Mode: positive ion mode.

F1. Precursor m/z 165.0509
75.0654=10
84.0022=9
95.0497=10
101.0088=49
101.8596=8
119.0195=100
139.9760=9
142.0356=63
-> Probably not a sample metabolite as such: magnesium adduct ion, MgC6H9N2O2+. Confidence 0.65. Elutes at 340 s. Energy setting: 35.

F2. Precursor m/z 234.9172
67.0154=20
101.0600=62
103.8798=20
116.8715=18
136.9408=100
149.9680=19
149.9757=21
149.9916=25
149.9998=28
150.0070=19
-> Mass differences fit H3PO4 to 136.9408. Formula: undetermined. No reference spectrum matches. Elutes at 340 s. Energy setting: 35.

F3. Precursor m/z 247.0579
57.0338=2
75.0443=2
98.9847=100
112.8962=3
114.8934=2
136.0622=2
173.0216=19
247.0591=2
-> Likely glycero-3-phospho-(1'-glycerol), O=P(O)(OCC(O)CO)OCC(O)CO (C6H15O8P, [M+H]+). Confidence 0.72. Elutes at 341 s. Energy setting: 35.
Peak formulas, by exact mass: 98.9847: H4O4P+ loss of C6H12O4 | 173.0216: C3H10O6P+ loss of C3H6O2 | 247.0591: C6H16O8P+ precursor
Candidates for C6H15O8P [M+H]+, with the chance of each: glycero-3-phospho-(1'-glycerol), O=P(O)(OCC(O)CO)OCC(O)CO, p=72% | O=P(O)(OCC(O)CO)OC(CO)CO, p=4% | not listed, p=24%

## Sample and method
Source: Vibrio cholerae
MS platform: Thermo Fusion Orbitrap
Sample metadata: method: hilic pos; material: bacterial cells; strain: N16961 background; factor: mutanat; sample source: Bacterial origin
Title: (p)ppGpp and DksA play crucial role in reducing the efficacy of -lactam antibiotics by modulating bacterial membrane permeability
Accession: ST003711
